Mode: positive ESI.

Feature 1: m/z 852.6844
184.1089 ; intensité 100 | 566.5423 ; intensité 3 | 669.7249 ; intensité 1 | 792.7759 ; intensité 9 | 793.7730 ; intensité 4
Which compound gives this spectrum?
A weak lead: PC 42:2, C50H96NO8P, [M+H-H2O]+. Confidence 0.53. Retention time: 1436 s.

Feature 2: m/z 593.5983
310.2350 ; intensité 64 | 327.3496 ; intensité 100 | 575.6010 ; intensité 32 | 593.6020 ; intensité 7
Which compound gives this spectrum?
Tentative composition C38H77N2O2+. A better scan would help confirm this. Confidence 0.87. Retention time: 1434 s.
Ranked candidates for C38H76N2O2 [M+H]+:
- CCCCCCCCCCCCCCCCCC(=O)NCCNC(=O)CCCCCCCCCCCCCCCCC: 27%
- none of these: 73%

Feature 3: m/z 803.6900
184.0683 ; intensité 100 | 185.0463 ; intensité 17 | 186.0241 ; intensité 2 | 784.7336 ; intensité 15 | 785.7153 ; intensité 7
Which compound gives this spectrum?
Tentative composition C46H94N2O6P+. The selected precursor is its M+2 isotope peak. Retention time: 1431 s.

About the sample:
Organism: Homo sapiens
Instrument: LTQ Velos ETD
Material: blood plasma
Method: LC-MS/MS lipidomics, positive mode
Data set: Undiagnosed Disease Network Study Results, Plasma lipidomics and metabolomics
